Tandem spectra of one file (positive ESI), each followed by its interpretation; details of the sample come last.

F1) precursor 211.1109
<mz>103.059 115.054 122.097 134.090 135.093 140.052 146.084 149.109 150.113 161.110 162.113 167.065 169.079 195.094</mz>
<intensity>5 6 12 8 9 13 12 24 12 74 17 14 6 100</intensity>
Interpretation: Low-mass fragments fit 115.054 C9H7+. Elutes at 4.6 min.

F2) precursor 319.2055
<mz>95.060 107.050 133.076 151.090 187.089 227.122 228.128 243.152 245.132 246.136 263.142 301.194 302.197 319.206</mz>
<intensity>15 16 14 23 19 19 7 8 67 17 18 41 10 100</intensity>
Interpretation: Tentative formulas, best first: C15H31N2O3S+ (score 0.17, explains 71%). Precursor loses H2O to 301.194, C4H8 to 263.142. Low-mass fragments fit 107.050 C7H7O+, 95.060 C5H7N2+. Elutes at 4.6 min.

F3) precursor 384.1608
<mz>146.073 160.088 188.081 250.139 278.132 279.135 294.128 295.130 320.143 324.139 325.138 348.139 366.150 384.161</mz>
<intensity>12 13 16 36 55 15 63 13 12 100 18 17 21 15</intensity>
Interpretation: Precursor loses H2O to 366.150, 2 H2O to 348.139, C2H4O2 to 324.139, CH2O2 + H2O to 320.143. Elutes at 4.6 min.

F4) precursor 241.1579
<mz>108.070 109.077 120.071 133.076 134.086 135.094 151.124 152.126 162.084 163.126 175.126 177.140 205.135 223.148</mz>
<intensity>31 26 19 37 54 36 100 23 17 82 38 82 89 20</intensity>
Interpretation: Precursor loses H2O to 223.148. Elutes at 4.6 min.

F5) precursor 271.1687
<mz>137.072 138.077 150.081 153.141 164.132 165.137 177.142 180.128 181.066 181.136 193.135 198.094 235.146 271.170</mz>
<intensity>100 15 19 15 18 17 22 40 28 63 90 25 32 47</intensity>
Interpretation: Precursor loses 2 H2O to 235.146. Elutes at 4.6 min.

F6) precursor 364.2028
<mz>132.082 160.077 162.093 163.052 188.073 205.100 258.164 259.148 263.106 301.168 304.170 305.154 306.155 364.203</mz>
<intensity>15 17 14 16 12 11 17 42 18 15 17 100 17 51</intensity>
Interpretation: Ion formula probably C19H27FN3O3+. (p = 0.53). Elutes at 4.7 min.

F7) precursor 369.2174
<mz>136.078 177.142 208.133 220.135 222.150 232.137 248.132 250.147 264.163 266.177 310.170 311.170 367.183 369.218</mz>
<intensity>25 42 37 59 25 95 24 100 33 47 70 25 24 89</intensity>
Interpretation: Ion formula probably C22H29N2O3+. Elutes at 4.7 min.

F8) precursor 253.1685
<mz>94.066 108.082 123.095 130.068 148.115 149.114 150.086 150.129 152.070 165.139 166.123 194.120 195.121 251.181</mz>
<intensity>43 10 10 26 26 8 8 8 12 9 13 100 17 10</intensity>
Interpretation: Low-mass fragments fit 166.123 C10H16NO+, 165.139 C10H17N2+, 150.129 C10H16N+. Elutes at 4.7 min.

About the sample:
Organism or sample type: Solanum tuberosum
Instrument: maXis Impact
Study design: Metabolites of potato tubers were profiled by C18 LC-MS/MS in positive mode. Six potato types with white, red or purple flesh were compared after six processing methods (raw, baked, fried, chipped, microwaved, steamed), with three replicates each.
Treatment: Chips
Method: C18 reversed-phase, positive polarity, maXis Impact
Flesh color: Red
Strain: All Red
Material: potato tuber
Dataset: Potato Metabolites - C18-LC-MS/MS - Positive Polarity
Keywords: Potato metabolites
